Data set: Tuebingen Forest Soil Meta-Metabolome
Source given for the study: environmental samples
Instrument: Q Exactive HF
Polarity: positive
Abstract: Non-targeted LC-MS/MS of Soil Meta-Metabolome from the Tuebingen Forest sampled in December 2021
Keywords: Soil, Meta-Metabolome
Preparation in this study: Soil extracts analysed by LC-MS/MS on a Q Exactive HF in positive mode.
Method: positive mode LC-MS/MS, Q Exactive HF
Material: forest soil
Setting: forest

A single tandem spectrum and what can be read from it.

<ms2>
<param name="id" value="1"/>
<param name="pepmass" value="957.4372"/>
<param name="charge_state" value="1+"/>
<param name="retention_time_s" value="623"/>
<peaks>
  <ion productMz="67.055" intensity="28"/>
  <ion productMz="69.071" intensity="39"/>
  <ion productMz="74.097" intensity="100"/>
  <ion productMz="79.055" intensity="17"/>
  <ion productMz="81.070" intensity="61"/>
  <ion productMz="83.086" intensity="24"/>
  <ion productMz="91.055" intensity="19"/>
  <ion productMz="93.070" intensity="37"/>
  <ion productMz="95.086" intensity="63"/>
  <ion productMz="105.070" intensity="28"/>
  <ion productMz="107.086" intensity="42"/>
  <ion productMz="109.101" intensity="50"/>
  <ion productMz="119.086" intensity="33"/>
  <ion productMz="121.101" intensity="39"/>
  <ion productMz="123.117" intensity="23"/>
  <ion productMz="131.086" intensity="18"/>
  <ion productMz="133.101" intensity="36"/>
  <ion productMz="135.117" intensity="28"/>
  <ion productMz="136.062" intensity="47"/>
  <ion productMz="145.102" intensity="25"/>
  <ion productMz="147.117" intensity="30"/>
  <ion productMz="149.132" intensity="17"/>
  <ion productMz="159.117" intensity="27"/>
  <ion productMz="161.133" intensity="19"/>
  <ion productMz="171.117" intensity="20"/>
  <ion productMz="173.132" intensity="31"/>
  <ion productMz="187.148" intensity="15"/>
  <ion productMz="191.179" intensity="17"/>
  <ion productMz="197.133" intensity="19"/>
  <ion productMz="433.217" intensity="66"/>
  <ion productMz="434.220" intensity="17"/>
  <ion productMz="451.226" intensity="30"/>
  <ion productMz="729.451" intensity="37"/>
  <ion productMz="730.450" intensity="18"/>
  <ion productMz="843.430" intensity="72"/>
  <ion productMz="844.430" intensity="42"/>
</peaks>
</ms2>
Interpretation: By mass alone: 161.133 C12H17+, 149.132 C11H17+, 119.086 C9H11+, 109.101 C8H13+, 107.086 C8H11+, 105.070 C8H9+, 95.086 C7H11+, 93.070 C7H9+, 91.055 C7H7+, 83.086 C6H11+, 81.070 C6H9+, 74.097 C4H12N+. Formula: undetermined. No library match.
